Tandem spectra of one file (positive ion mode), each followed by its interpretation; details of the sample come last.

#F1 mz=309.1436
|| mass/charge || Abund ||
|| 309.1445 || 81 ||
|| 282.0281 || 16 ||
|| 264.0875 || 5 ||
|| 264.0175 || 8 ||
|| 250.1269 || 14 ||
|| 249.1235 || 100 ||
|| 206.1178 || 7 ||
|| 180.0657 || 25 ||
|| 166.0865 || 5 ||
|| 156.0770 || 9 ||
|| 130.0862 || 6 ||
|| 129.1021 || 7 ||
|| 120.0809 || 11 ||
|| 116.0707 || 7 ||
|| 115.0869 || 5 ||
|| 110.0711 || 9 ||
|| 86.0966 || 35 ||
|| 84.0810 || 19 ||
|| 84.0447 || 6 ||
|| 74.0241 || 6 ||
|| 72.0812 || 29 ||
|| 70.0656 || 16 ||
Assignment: Ion formula probably C15H21N2O5+. This spectrum alone may not be enough to confirm it. RT 1.6 min.
Peak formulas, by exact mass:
  70.0656 C4H8N+
  72.0812 C4H10N+
  74.0241 C2H4NO2+
  84.0447 C4H6NO+
  84.0810 C5H10N+
  86.0966 C5H12N+
  115.0869 C5H11N2O+
  116.0707 C5H10NO2+
  120.0809 C8H10N+
  129.1021 C6H13N2O+
  130.0862 C6H12NO2+
  166.0865 C9H12NO2+
  180.0657 C9H10NO3+
  206.1178 C12H16NO2+
  249.1235 C13H17N2O3+
  264.0875 C13H14NO5+
  309.1445 precursor

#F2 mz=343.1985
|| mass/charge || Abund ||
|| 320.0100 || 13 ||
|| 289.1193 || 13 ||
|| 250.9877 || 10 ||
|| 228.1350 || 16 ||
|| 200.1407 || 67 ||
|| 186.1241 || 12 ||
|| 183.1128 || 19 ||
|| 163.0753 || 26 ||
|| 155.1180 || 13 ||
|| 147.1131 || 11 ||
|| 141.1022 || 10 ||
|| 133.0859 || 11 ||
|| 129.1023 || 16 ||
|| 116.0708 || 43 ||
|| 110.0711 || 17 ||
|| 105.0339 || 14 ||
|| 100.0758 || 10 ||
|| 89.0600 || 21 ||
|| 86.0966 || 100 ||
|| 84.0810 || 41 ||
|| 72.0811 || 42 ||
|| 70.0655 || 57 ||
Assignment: Likely formula C15H26N4O5 ([M+H]+, ion C15H27N4O5+). RT 1.6 min.
Chance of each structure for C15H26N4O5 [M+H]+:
  Asn-Ile-Pro, CCC(C)C(NC(=O)C(N)CC(N)=O)C(=O)N1CCCC1C(=O)O (14%)
  Asn-Leu-Pro, CC(C)CC(NC(=O)C(N)CC(N)=O)C(=O)N1CCCC1C(=O)O (3%)
  other (83%)
Peak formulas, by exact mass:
  70.0655 C4H8N+
  72.0811 C4H10N+
  84.0810 C5H10N+
  86.0966 C5H12N+
  89.0600 C4H9O2+
  100.0758 C5H10NO+
  105.0339 C7H5O+
  110.0711 C5H8N3+
  116.0708 C5H10NO2+
  129.1023 C6H13N2O+
  133.0859 C6H13O3+
  141.1022 C7H13N2O+
  147.1131 C6H15N2O2+
  155.1180 C8H15N2O+
  163.0753 C10H11O2+
  183.1128 C9H15N2O2+
  186.1241 C8H16N3O2+
  228.1350 C10H18N3O3+

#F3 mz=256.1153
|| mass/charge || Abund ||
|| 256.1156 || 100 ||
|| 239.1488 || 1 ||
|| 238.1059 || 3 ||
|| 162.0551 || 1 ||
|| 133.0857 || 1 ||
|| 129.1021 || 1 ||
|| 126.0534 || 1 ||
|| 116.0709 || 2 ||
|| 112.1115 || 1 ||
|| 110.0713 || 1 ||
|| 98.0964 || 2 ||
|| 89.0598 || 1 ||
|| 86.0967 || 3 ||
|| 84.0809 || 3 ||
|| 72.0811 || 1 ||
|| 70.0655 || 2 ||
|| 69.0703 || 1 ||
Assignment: Ion formula probably C10H19NNaO5+. RT 1.7 min.
Chance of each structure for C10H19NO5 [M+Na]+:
  Hopantenic acid, CC(C)(CO)C(O)C(=O)NCCCC(=O)O (43%)
  other (57%)
Peak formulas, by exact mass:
  69.0703 C5H9+
  70.0655 C4H8N+
  72.0811 C4H10N+
  84.0809 C5H10N+
  86.0967 C5H12N+
  89.0598 C4H9O2+
  98.0964 C6H12N+
  112.1115 C7H14N+
  116.0709 C5H10NO2+
  126.0534 C4H9NNaO2+
  133.0857 C6H13O3+
  238.1059 C10H17NNaO4+
  256.1156 precursor

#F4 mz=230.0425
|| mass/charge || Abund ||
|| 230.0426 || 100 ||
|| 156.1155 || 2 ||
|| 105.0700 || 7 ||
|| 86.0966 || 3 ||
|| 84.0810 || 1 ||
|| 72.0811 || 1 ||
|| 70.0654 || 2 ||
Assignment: Ion formula probably C10H9NNaO4+. This ion alone may not settle the call. RT 1.7 min.

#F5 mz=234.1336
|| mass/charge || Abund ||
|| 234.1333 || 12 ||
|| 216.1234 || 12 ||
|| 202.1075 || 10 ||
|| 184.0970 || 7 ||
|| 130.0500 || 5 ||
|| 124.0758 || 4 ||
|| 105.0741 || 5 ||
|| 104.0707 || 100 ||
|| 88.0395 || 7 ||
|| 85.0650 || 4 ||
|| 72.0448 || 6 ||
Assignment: Tentatively Methyl pantothenate, COC(=O)CCNC(=O)C(O)C(C)(C)CO (C10H19NO5, [M+H]+). RT 1.7 min.
Chance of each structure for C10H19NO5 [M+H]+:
  Methyl pantothenate, COC(=O)CCNC(=O)C(O)C(C)(C)CO (65%)
  other (35%)
Peak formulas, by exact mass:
  72.0448 C3H6NO+
  85.0650 C5H9O+
  88.0395 C3H6NO2+
  104.0707 C4H10NO2+
  124.0758 C7H10NO+
  130.0500 C5H8NO3+
  184.0970 C9H14NO3+
  202.1075 C9H16NO4+
  216.1234 C10H18NO4+
  234.1333 precursor

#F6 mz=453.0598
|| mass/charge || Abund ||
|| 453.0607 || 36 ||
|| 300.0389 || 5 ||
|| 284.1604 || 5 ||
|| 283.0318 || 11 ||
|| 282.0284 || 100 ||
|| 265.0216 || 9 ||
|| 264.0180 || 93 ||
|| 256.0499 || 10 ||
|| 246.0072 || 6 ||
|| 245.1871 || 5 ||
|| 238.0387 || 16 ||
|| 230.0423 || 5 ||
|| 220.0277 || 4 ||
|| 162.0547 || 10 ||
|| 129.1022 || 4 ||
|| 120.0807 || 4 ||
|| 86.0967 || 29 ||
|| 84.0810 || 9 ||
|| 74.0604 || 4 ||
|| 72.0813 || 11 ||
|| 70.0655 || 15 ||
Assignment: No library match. Tentative formulas, best first: C18H17N2O10S+, score 0.60. If right, neutral C18H16N2O10S, [M+H]+. Under C18H17N2O10S+: fragments: 282.0284 C8H12NO8S+, 264.0180 C8H10NO7S+, 246.0072 C8H8NO6S+, 220.0277 C7H10NO5S+, 162.0547 C9H8NO2+, 120.0807 C8H10N+, 84.0810 C5H10N+, 74.0604 C3H8NO+, 72.0813 C4H10N+, 70.0655 C4H8N+. RT 1.7 min.

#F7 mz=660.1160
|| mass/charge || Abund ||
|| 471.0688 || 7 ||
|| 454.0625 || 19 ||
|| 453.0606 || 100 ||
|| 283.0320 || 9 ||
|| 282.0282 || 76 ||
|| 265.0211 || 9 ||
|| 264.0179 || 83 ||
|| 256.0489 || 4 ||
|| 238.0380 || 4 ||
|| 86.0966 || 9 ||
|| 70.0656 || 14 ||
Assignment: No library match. Tentative formulas, best first: C25H30N3O14S2+, score 0.35. Fragments with one fitting formula: 86.0966 C5H12N+, 70.0656 C4H8N+. RT 1.7 min.

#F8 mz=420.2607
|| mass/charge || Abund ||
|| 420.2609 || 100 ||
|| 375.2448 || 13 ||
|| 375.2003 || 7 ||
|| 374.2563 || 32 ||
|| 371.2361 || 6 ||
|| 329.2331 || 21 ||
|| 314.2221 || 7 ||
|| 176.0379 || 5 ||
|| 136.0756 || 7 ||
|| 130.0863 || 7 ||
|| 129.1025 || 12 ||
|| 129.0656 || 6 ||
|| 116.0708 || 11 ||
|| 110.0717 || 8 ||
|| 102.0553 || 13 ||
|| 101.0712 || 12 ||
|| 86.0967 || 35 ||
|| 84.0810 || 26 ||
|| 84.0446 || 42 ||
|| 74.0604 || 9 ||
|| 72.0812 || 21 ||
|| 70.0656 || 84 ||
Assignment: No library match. Tentative formulas, best first: C21H34N5O4+, score 0.48. Losses from the precursor: CH2O2 to 374.2563. Fragments with one fitting formula: 129.1025 C6H13N2O+, 129.0656 C5H9N2O2+, 116.0708 C5H10NO2+, 102.0553 C4H8NO2+, 101.0712 C4H9N2O+, 86.0967 C5H12N+, 84.0810 C5H10N+, 84.0446 C4H6NO+, 74.0604 C3H8NO+, 72.0812 C4H10N+, 70.0656 C4H8N+. RT 1.7 min.

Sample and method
Sample origin: Mus musculus
MS platform: Q Exactive
Study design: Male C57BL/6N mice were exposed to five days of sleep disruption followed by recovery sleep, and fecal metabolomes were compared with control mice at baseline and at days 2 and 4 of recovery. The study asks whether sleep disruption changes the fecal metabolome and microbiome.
Method: C18 UHPLC, Q Exactive, positive mode
Strain: C57BL/6N
Material: feces
Data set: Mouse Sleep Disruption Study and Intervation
